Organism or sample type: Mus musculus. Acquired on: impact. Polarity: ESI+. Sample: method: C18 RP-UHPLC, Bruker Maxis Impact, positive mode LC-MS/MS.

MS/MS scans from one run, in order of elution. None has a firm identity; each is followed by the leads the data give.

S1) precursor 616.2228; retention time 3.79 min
120.0805:15 129.1027:9 148.0051:24 159.0913:13 187.1080:36 229.1555:10[C14H22NaO+] 233.1635:17 244.1285:22 261.1603:13 289.9380:12 331.9528:8[C10H6NO8S2+] 335.2380:9 351.9571:9 393.2416:75 393.9705:18 394.2446:23 411.2512:63[C24H36NaO4+] 412.2531:7 413.9791:19 415.9755:8 455.9900:15 457.9796:7 461.2542:7 475.9976:20 477.9885:21 478.2612:8 480.2703:9 500.2442:30[C25H40O8S+•] 518.2540:56[C26H41NNaO6S+] 519.2537:19 534.2213:14[C24H40NO8S2+] 536.2653:100[C26H43NNaO7S+] 537.2701:34 538.2598:12 540.0062:66 558.0172:30
Annotation: Likely formula C26H43NO10S2 ([M+Na]+, ion C26H43NNaO10S2+). Class: Steroids and steroid derivatives. A better scan would help confirm this. (p = 0.92)

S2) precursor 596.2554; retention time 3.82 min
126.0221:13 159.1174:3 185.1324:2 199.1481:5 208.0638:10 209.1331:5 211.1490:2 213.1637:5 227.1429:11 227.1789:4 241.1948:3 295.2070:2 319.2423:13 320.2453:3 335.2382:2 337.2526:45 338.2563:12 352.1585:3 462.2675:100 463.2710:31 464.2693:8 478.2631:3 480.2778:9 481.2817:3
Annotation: Composition C26H46NO10S2+; not identified further.

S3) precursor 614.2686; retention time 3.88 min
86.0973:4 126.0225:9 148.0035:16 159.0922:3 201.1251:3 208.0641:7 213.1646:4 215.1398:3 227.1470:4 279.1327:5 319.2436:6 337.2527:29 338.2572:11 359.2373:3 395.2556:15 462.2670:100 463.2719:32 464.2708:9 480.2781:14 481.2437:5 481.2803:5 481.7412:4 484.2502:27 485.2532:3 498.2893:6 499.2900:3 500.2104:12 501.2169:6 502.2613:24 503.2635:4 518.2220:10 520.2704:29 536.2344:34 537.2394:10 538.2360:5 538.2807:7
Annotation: Candidate ion formulas, none certain: C35H40N3O5S+ (score 0.10, explains 100%).

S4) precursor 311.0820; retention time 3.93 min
84.0819:7 92.0521:7[C3H10NS+] 105.0676:6 108.0442:36[C6H6NO+] 120.0825:7 126.0584:5 128.0701:11[C6H10NO2+] 130.0850:6 131.0828:5 135.1187:9 141.0561:5 147.0855:5 154.0590:12 156.0103:42[C4H4N4OS+•] 156.0766:100[C6H10N3O2+ (piece *Nc1cc(OC)nc(OC)n1)] 157.0792:5 173.0593:11 230.0812:9 245.1022:15 246.1469:6 311.0828:20[C12H15N4O4S+ (precursor)]
Annotation: Likely Sulfadimethoxine, COc1cc(NS(=O)(=O)c2ccc(N)cc2)nc(OC)n1 (C12H14N4O4S, [M+H]+). Class: Benzene and substituted derivatives. (p = 0.75).
Structure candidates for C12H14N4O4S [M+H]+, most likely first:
Sulfadimethoxine, COc1cc(NS(=O)(=O)c2ccc(N)cc2)nc(OC)n1, p=0.75
sulphamoprine, COc1cc(OC)nc(NS(=O)(=O)c2ccc(N)cc2)n1, p=0.09
Sulfadoxine, COc1ncnc(NS(=O)(=O)c2ccc(N)cc2)c1OC, p=0.05
other, p=0.11

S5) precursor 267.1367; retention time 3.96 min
79.0555:2 103.0553:3 105.0706:10[C8H9+] 107.0498:100[C7H7O+] 108.0532:5 115.0544:4[C9H7+] 117.0705:4[C9H9+] 119.0880:2 121.0651:9[C8H9O+] 131.0486:4 131.0852:4[C10H11+] 132.0587:4 133.0651:59[C9H9O+] 134.0667:4 135.0825:3 141.0701:2 144.0553:8 145.0640:11[C10H9O+] 147.0806:38[C10H11O+] 148.0838:3 158.0707:3 159.0806:28[C11H11O+] 160.0873:5 169.0772:3 173.0959:6[C12H13O+] 267.1354:4[C18H19O2+ (precursor)]
Annotation: Likely formula C18H18O2 ([M+H]+, ion C18H19O2+). (p = 0.77).
Structure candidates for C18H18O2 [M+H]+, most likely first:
4b,5,6,10b,11,12-hexahydrochrysene-2,8-diol, Oc1ccc2c(c1)CCC1c3ccc(O)cc3CCC21, p=0.08
Oc1ccc2c(c1)CCC1(C2)Cc2ccc(O)cc2C1, p=0.05
Oc1ccc2c(c1)CC1(CC2)Cc2ccc(O)cc2C1, p=0.04
other, p=0.83

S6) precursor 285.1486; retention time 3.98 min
91.0556:9 105.0700:13[C8H9+] 107.0499:100[C7H7O+] 119.0850:6[C9H11+] 121.0668:17 131.0851:9[C10H11+] 133.0658:56[C9H9O+] 147.0806:35[C10H11O+] 159.0797:30[C11H11O+] 173.0965:5[C12H13O+]
Annotation: [M+H-H2O]+ of C18H22O4; best candidate, uncertain: Enterodiol, OCC(Cc1cccc(O)c1)C(CO)Cc1cccc(O)c1. (p = 0.65).
Structure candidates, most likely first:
Enterodiol, OCC(Cc1cccc(O)c1)C(CO)Cc1cccc(O)c1 as [M+H-H2O]+, p=0.65
Oc1cccc(CC2COCC2Cc2cccc(O)c2)c1 as [M+H]+, p=0.21
other, p=0.14

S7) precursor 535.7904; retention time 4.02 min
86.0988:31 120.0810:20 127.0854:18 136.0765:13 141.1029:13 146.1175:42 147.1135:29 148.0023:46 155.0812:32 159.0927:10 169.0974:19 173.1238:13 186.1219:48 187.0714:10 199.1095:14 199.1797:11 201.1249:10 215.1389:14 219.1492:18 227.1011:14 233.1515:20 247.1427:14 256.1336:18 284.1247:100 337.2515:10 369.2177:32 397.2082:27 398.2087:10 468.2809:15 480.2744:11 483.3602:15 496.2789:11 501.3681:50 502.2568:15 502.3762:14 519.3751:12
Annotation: Small ions: 169.0974 C8H13N2O2+, 155.0812 C7H11N2O2+, 146.1175 C7H16NO2+, 141.1029 C7H13N2O+.

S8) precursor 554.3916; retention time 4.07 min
86.0962:15[C5H12N+] 120.0815:13 129.1027:3 136.0747:8 144.1010:4 159.0953:3 161.1271:3 169.1323:3 180.1003:3 183.1474:7 185.1652:10[C10H21N2O+] 197.1264:4 199.1414:4 199.1810:39[C11H23N2O+] 200.1855:9 211.1445:6[C11H19N2O2+] 213.1603:9[C11H21N2O2+] 215.1388:100[C10H19N2O3+] 216.1411:14 227.1768:50 228.1802:7 229.1561:14 233.1615:4 246.1300:4 249.1248:4 279.1703:4[C15H23N2O3+] 297.1671:5 302.1476:3 328.2207:8 340.2583:4 385.2210:3 533.3936:3 534.4032:4 536.2368:11 537.2389:4 551.4045:4
Annotation: Likely formula C28H51N5O6 ([M+H]+, ion C28H52N5O6+). Class: Polypeptides. (p = 0.87)

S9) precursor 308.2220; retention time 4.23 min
122.0594:7[C7H8NO+] 123.0664:2 136.0765:9[C8H10NO+] 137.0826:2 150.0924:2 178.1219:3 179.1316:12 180.1272:2 192.1397:5 206.1519:2 262.2151:12 263.2166:2 290.2107:83[C18H28NO2+] 291.2147:11 292.2168:2 308.2217:100[C18H30NO3+ (precursor)]
Annotation: Likely formula C18H29NO3 ([M+H]+, ion C18H30NO3+). A better scan would help confirm this. (p = 0.91).
Structure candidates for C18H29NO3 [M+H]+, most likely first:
1-hydroxy-12-(5-hydroxy-6-methylpyridin-2-yl)dodecan-6-one, Cc1nc(CCCCCCC(=O)CCCCCO)ccc1O, p=0.05
12-(4-hydroxyanilino)dodecanoic acid, O=C(O)CCCCCCCCCCCNc1ccc(O)cc1, p=0.03
O=C(O)CC1(CN2CC3(CCCCC3)CC2=O)CCCCC1, p=0.03
other, p=0.89

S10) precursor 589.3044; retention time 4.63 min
86.1002:4 299.1376:8 333.1831:8 346.1911:15[C22H24N3O+] 347.1959:6 348.2069:23[C22H26N3O+] 349.2140:10 392.1957:16[C23H26N3O3+] 393.2038:3 405.2081:5 406.2125:22[C24H28N3O3+] 407.2174:5 420.2261:4 421.2357:18[C25H31N3O3+•] 422.2402:6 447.2186:9 450.2099:3 464.2196:100 465.2241:96[C26H31N3O5+•] 466.2305:29 467.2307:8 475.9889:3 558.0167:4 571.2947:5 589.3022:36[C33H41N4O6+ (precursor)]
Annotation: Likely formula C33H40N4O6 ([M+H]+, ion C33H41N4O6+). Class: Tetrapyrroles and derivatives. (p = 0.87).
Structure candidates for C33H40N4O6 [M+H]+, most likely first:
CC=C1C(=CC2=NC(=Cc3[nH]c(CC4NC(=O)C(CC)=C4C)c(C)c3CCC(=O)O)C(CCC(=O)O)=C2C)NC(=O)C1C (in silico), p=0.13
other, p=0.87

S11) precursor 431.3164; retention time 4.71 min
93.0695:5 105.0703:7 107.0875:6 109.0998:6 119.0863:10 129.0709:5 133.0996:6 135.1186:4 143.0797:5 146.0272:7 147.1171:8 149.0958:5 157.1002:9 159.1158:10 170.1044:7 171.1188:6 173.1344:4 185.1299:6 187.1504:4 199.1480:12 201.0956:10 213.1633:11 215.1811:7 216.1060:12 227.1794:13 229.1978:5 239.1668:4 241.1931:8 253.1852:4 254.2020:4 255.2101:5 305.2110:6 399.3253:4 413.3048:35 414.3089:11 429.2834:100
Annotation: Composition C27H43O4+; not identified further. A better scan would help confirm this.

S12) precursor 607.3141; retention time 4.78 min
148.0754:32[C9H10NO+] 149.0743:3 150.0906:3 166.0861:100[C9H12NO2+] 167.0898:7 168.1019:11[C9H14NO2+] 273.1596:20[C16H21N2O2+] 274.1637:6 275.1429:2 275.1761:8[C16H23N2O2+] 291.1707:29[C16H23N2O3+] 292.1723:5 293.1867:11[C16H25N2O3+] 301.1511:4 341.1441:2 357.1440:6[C19H21N2O5+] 359.1617:3 365.2000:2 464.2169:3 482.2229:8 484.2353:3 607.3106:3[C33H43N4O7+ (precursor)]
Annotation: Likely formula C33H42N4O7 ([M+H]+, ion C33H43N4O7+). Class: Tetrapyrroles and derivatives. (p = 0.70)

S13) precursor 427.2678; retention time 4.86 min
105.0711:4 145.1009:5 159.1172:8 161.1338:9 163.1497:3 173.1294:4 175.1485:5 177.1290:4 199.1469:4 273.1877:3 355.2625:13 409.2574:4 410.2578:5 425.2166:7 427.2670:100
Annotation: Losses from the precursor: H2O to 409.2574. Small ions: 159.1172 C12H15+, 145.1009 C11H13+.

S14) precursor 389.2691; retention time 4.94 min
95.0859:10[C7H11+] 105.0710:13 107.0859:9[C8H11+] 119.0861:13[C9H11+] 121.1003:9[C9H13+] 131.0853:14[C10H11+] 133.1015:29[C10H13+] 135.1166:21[C10H15+] 145.1012:23[C11H13+] 147.1172:28[C11H15+] 149.1323:8[C11H17+] 157.1016:9[C12H13+] 159.1173:55[C12H15+] 160.1204:7 161.1322:17[C12H17+] 171.1171:9[C13H15+] 173.1322:17[C13H17+] 175.1501:7 177.1270:12[C12H17O+] 185.1322:10[C14H17+] 187.1488:10[C14H19+] 195.1397:11 197.1335:8[C15H17+] 199.1484:14[C15H19+] 211.1472:9[C16H19+] 213.1652:13 225.1639:7[C17H21+] 261.1828:7 319.2435:8 335.2352:7 337.2526:24 353.2487:16[C24H33O2+] 355.2632:100 356.2665:15 371.2589:8[C24H35O3+] 373.2733:16
Annotation: Composition C24H37O4+; not identified further. Class: Steroids and steroid derivatives. (p = 1.00)

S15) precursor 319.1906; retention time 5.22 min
105.0704:6[C8H9+] 109.1015:3 121.0993:6 131.0856:4[C10H11+] 135.0809:5[C9H11O+] 137.0969:15[C9H13O+] 145.1026:4 149.0967:19[C10H13O+] 151.0777:4 157.1000:3 163.0732:3 165.0907:100[C10H13O2+] 166.0948:8 171.1165:4 175.1112:6[C12H15O+] 177.0918:14[C11H13O2+] 187.1114:4[C13H15O+] 188.0838:5 189.0919:17[C12H13O2+] 191.1079:5 199.1128:4 201.1263:3 203.1063:40[C13H15O2+] 204.1075:4 205.1205:6 213.1275:6[C15H17O+] 216.1134:3 217.1232:4[C14H17O2+] 231.1367:3 240.1516:4 243.1363:3 255.1737:4[C18H23O+] 268.1447:4 273.1835:4 283.1668:8 301.1815:7
Annotation: Likely formula C19H26O4 ([M+H]+, ion C19H27O4+). (p = 0.82).
Structure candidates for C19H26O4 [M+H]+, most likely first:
Cc1c(C)c2c(c(C)c1O)C=CC(C)(CCCC(C)C(=O)O)O2 (in silico), p=0.12
other, p=0.88

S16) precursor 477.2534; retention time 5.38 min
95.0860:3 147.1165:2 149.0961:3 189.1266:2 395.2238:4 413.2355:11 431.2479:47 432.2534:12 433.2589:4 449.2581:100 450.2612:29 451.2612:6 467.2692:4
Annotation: Candidate ion formulas, none certain: C32H33N2O2+ (score 0.63, explains 60%); C24H37N4O4S+ (score 0.21, explains 66%). The first would be C32H32N2O2 as [M+H]+. Assuming C32H33N2O2+: peaks explained: 449.2581 C31H33N2O+, 431.2479 C31H31N2+. Losses from the precursor: CO to 449.2581, CH2O2 to 431.2479.
